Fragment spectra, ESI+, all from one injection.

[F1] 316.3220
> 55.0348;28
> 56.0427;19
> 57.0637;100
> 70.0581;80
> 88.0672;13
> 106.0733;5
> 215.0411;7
Ion formula C19H42NO2+; adduct and structure open. This scan alone may not settle the call. Some main peaks are unassigned, so the spectrum may be mixed. Retention 2.3 min.

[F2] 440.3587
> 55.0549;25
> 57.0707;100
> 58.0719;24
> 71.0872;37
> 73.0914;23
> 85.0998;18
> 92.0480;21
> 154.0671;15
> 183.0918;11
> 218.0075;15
Ion formula probably C22H50NO7+. This scan alone may not settle the call. Retention 2.3 min.
Fragment ions: 55.0549 = C4H7+ | 57.0707 = C4H9+ | 85.0998 = C6H13+

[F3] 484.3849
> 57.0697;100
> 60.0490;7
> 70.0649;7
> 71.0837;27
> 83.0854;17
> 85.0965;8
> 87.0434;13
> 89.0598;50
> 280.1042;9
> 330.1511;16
Ion C24H54NO8+, likely [M+NH4]+ of C24H50O8; structure open. Likely class: Organooxygen compounds. Retention 2.3 min.
Fragment ions: 57.0697 = C4H9+ | 71.0837 = C5H11+ | 83.0854 = C6H11+ | 87.0434 = C4H7O2+ | 89.0598 = C4H9O2+
Ranked candidates for C24H50O8 [M+NH4]+: CCCCCCCCCCOCCOCCOCCOCCOCCOCCOCCO, p=0.50 | CC(C)CCCCCCCOCCOCCOCCOCCOCCOCCOCCO, p=0.05 | CCCCCCCCOCCOCCOCCOCCOCCOCCOCCOCC, p=0.04 | none of these, p=0.41

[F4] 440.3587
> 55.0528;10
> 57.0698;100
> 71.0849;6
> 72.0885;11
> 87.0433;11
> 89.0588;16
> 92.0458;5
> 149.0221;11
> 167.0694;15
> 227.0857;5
Ion C22H50NO7+, likely [M+NH4]+ of C22H46O7; structure open. Likely class: Organooxygen compounds. Retention 2.3 min.
Fragment ions: 55.0528 = C4H7+ | 57.0698 = C4H9+ | 71.0849 = C5H11+ | 87.0433 = C4H7O2+ | 89.0588 = C4H9O2+ | 167.0694 = C9H11O3+
Ranked candidates for C22H46O7 [M+NH4]+: CCCCCCCCCCOCCOCCOCCOCCOCCOCCO, p=0.50 | none of these, p=0.50

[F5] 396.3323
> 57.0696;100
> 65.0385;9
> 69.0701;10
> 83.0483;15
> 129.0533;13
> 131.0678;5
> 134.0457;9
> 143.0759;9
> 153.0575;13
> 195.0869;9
Ion C20H46NO6+, likely [M+NH4]+ of C20H42O6; structure open. Likely class: Organooxygen compounds. This scan alone may not settle the call. Retention 2.4 min.
Fragment ions: 57.0696 = C4H9+ | 65.0385 = C5H5+ | 69.0701 = C5H9+ | 83.0483 = C5H7O+ | 129.0533 = C6H9O3+ | 195.0869 = C7H15O6+
Ranked candidates for C20H42O6 [M+NH4]+: 2-[2-[2-[2-(2-decoxyethoxy)ethoxy]ethoxy]ethoxy]ethanol, CCCCCCCCCCOCCOCCOCCOCCOCCO, p=0.24 | CCCCCCC(C)CCOCCOCCOCCOCCOCCO, p=0.04 | none of these, p=0.72

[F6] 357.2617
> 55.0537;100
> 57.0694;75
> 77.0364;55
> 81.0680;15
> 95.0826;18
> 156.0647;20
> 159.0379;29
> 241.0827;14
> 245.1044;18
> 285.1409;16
Ion formula probably C20H37O5+. Retention 2.4 min.
Fragment ions: 55.0537 = C4H7+ | 57.0694 = C4H9+ | 81.0680 = C6H9+

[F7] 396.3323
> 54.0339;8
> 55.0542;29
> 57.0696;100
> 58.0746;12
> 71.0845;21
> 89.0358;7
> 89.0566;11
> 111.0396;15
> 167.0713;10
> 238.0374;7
Ion C20H46NO6+, likely [M+NH4]+ of C20H42O6; structure open. This scan alone may not settle the call. Retention 2.4 min.
Fragment ions: 55.0542 = C4H7+ | 57.0696 = C4H9+ | 71.0845 = C5H11+
Ranked candidates for C20H42O6 [M+NH4]+: 2-[2-[2-[2-(2-decoxyethoxy)ethoxy]ethoxy]ethoxy]ethanol, CCCCCCCCCCOCCOCCOCCOCCOCCO, p=0.27 | 2-[2-[12-[2-(2-hydroxyethoxy)ethoxy]dodecoxy]ethoxy]ethanol, OCCOCCOCCCCCCCCCCCCOCCOCCO, p=0.06 | none of these, p=0.67

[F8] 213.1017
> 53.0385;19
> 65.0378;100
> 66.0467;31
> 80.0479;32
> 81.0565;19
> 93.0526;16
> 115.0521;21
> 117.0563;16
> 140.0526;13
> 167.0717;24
Ion C13H13N2O+, likely [M+H]+ of C13H12N2O; structure open. Retention 2.4 min.
Fragment ions: 53.0385 = C4H5+ | 65.0378 = C5H5+ | 80.0479 = C5H6N+
Ranked candidates for C13H12N2O [M+H]+: 2-[(E)-(phenylhydrazinylidene)methyl]phenol, Oc1ccccc1C=NNc1ccccc1, p=0.20 | 4-methyl-2-phenyldiazenylphenol, Cc1ccc(O)c(N=Nc2ccccc2)c1, p=0.03 | none of these, p=0.77

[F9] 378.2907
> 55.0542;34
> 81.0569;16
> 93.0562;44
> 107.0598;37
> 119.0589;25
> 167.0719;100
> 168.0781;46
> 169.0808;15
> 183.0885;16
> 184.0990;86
Small ions: 55.0542 C4H7+. Retention 2.4 min.

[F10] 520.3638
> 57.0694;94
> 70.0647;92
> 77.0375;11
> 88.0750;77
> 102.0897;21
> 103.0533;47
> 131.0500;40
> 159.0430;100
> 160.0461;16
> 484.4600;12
Small ions: 88.0750 C4H10NO+, 70.0647 C4H8N+, 57.0694 C4H9+. Possible markers: 70.0647 (proline immonium). Retention 2.4 min.

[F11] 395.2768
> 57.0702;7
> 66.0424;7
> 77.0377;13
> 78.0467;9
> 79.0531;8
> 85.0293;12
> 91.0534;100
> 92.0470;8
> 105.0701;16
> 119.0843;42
Ion C23H39O5+, likely [M+H]+ of C23H38O5; structure open. This scan alone may not settle the call. Retention 2.4 min.
Fragment ions: 57.0702 = C4H9+ | 77.0377 = C6H5+ | 79.0531 = C6H7+ | 85.0293 = C4H5O2+ | 91.0534 = C7H7+ | 105.0701 = C8H9+ | 119.0843 = C9H11+
Ranked candidates for C23H38O5 [M+H]+: Gemeprost, CCCCC(C)(C)C(O)C=CC1C(O)CC(=O)C1CCCCC=CC(=O)OC, p=0.18 | none of these, p=0.82

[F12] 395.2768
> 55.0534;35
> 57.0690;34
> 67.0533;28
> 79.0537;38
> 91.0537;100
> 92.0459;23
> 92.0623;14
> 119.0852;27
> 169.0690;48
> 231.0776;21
Small ions: 119.0852 C9H11+, 57.0690 C4H9+, 55.0534 C4H7+. Retention 2.5 min.

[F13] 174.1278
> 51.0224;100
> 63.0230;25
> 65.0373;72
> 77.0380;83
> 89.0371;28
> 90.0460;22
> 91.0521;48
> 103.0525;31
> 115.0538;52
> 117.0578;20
[M+H]+ of C12H15N; best candidate, uncertain: 2,2,4-Trimethyl-1,2-dihydroquinoline, CC1=CC(C)(C)Nc2ccccc21. Retention 2.5 min.
Fragment ions: 51.0224 = C4H3+ | 63.0230 = C5H3+ | 65.0373 = C5H5+ | 77.0380 = C6H5+ (C6H11N lost) | 89.0371 = C7H5+ (C5H11N lost) | 103.0525 = C8H7+ (C4H9N lost) | 115.0538 = C9H7+ (C3H9N lost)
Ranked candidates for C12H15N [M+H]+: 2,2,4-Trimethyl-1,2-dihydroquinoline, CC1=CC(C)(C)Nc2ccccc21, p=0.55 | none of these, p=0.45

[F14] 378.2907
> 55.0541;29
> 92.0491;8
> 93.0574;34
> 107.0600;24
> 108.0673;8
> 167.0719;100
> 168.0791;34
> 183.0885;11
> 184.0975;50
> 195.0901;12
Small ions: 55.0541 C4H7+. Retention 2.5 min.

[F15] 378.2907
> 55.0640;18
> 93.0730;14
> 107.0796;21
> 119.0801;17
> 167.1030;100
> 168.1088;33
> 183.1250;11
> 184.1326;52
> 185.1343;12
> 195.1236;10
Small ions: 119.0801 C4H11N2O2+, 107.0796 C3H11N2O2+. Retention 2.5 min.

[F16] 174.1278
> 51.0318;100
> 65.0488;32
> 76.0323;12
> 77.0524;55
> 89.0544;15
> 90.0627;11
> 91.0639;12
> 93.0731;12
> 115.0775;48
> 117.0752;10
Ion formula C12H16N+; adduct and structure open. This scan alone may not settle the call. Some main peaks are unassigned, so the spectrum may be mixed. Retention 2.5 min.

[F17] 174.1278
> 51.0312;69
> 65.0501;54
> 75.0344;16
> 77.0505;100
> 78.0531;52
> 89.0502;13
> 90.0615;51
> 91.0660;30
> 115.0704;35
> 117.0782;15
Ion formula C12H16N+; adduct and structure open. This scan alone may not settle the call. Some main peaks are unassigned, so the spectrum may be mixed. Retention 2.5 min.

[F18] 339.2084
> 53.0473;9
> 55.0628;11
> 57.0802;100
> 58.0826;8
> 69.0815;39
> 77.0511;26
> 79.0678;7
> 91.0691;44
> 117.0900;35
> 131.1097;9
Ion formula probably C21H27N2O2+. This scan alone may not settle the call. Some main peaks are unassigned, so the spectrum may be mixed. Retention 2.5 min.

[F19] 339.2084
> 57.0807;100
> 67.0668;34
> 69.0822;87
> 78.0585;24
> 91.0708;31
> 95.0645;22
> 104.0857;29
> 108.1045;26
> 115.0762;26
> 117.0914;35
Ion formula probably C21H27N2O2+. This scan alone may not settle the call. Some main peaks are unassigned, so the spectrum may be mixed. Retention 2.5 min.

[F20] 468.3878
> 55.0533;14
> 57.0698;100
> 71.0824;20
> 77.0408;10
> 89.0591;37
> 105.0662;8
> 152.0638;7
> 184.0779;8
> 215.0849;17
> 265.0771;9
Ion formula probably C24H54NO7+. Retention 2.6 min.
Fragment ions: 55.0533 = C4H7+ | 57.0698 = C4H9+
Ranked candidates for C24H50O7 [M+NH4]+: Hexaethylene glycol monododecyl ether, CCCCCCCCCCCCOCCOCCOCCOCCOCCOCCO, p=0.43 | none of these, p=0.57

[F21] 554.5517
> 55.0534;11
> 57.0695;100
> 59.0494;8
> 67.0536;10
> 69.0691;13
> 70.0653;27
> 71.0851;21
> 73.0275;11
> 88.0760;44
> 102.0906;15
Ion formula probably C35H72NO3+. Retention 2.6 min.
Fragment ions: 55.0534 = C4H7+ | 57.0695 = C4H9+ | 59.0494 = C3H7O+ | 67.0536 = C5H7+ | 69.0691 = C5H9+ | 71.0851 = C5H11+ | 73.0275 = C3H5O2+

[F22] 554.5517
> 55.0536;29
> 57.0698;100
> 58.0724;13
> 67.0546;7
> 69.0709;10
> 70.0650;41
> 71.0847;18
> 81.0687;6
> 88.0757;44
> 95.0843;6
Ion formula probably C35H72NO3+. Retention 2.6 min.
Fragment ions: 55.0536 = C4H7+ | 57.0698 = C4H9+ | 67.0546 = C5H7+ | 69.0709 = C5H9+ | 71.0847 = C5H11+ | 81.0687 = C6H9+ | 95.0843 = C7H11+

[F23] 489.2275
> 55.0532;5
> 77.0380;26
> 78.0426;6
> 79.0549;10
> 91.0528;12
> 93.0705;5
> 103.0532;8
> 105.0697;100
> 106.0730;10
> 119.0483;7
Small ions: 105.0697 C8H9+, 79.0549 C6H7+. Retention 2.7 min.

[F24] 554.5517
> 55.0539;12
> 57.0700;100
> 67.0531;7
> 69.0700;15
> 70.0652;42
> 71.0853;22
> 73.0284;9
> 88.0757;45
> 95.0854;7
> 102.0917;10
Ion formula probably C35H72NO3+. Retention 2.7 min.
Fragment ions: 55.0539 = C4H7+ | 57.0700 = C4H9+ | 67.0531 = C5H7+ | 69.0700 = C5H9+ | 71.0853 = C5H11+ | 73.0284 = C3H5O2+ | 95.0854 = C7H11+

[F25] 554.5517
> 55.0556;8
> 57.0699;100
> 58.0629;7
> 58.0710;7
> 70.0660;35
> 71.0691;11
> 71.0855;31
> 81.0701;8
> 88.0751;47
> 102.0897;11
Ion formula probably C35H72NO3+. Retention 2.7 min.
Fragment ions: 55.0556 = C4H7+ | 57.0699 = C4H9+ | 71.0855 = C5H11+ | 81.0701 = C6H9+

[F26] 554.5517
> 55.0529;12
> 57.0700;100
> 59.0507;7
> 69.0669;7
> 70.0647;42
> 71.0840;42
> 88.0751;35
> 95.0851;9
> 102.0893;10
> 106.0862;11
Ion formula probably C35H72NO3+. Retention 2.7 min.
Fragment ions: 55.0529 = C4H7+ | 57.0700 = C4H9+ | 71.0840 = C5H11+ | 95.0851 = C7H11+

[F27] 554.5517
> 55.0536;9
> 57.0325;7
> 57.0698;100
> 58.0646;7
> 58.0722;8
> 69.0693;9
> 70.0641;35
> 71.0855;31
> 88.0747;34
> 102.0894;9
Ion formula probably C35H72NO3+. Retention 2.7 min.
Fragment ions: 55.0536 = C4H7+ | 57.0325 = C3H5O+ | 57.0698 = C4H9+ | 69.0693 = C5H9+ | 71.0855 = C5H11+

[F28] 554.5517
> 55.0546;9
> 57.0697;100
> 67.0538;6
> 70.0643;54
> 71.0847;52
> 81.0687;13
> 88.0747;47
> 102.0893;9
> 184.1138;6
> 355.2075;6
Ion formula probably C35H72NO3+. Retention 2.7 min.
Fragment ions: 55.0546 = C4H7+ | 57.0697 = C4H9+ | 67.0538 = C5H7+ | 71.0847 = C5H11+ | 81.0687 = C6H9+

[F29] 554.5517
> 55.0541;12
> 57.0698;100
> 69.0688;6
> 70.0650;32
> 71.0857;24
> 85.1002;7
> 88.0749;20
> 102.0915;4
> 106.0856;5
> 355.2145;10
Ion formula probably C35H72NO3+. Retention 2.7 min.
Fragment ions: 55.0541 = C4H7+ | 57.0698 = C4H9+ | 69.0688 = C5H9+ | 71.0857 = C5H11+ | 85.1002 = C6H13+

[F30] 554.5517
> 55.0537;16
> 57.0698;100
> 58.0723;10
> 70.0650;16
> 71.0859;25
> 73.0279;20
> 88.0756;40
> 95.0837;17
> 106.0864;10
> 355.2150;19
Ion formula probably C35H72NO3+. Retention 2.7 min.
Fragment ions: 55.0537 = C4H7+ | 57.0698 = C4H9+ | 71.0859 = C5H11+ | 73.0279 = C3H5O2+ | 95.0837 = C7H11+

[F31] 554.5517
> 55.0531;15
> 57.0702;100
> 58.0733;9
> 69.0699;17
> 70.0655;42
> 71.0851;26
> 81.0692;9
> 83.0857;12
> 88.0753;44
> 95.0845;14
Ion formula probably C35H72NO3+. Retention 2.8 min.
Fragment ions: 55.0531 = C4H7+ | 57.0702 = C4H9+ | 69.0699 = C5H9+ | 71.0851 = C5H11+ | 81.0692 = C6H9+ | 83.0857 = C6H11+ | 95.0845 = C7H11+

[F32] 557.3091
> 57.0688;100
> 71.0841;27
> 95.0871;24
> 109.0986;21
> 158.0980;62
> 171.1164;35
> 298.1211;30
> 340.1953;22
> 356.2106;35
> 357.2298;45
Small ions: 71.0841 C5H11+, 57.0688 C4H9+. Retention 2.8 min.

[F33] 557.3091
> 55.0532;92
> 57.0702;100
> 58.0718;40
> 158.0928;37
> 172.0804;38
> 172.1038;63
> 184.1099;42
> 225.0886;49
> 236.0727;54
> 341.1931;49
Ion formula probably C32H45O8+. Retention 2.8 min.

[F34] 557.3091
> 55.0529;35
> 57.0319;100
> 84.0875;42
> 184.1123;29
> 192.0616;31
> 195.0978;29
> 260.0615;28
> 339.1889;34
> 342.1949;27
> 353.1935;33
Small ions: 57.0319 C3H5O+, 55.0529 C4H7+. Retention 2.8 min.

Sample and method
Organism: Antarctic bacteria
MS platform: Agilent QTOF
Preparation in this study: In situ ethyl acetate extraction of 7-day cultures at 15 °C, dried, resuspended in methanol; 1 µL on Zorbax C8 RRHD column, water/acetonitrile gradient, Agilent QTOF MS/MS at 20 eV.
Medium: IMA
Study: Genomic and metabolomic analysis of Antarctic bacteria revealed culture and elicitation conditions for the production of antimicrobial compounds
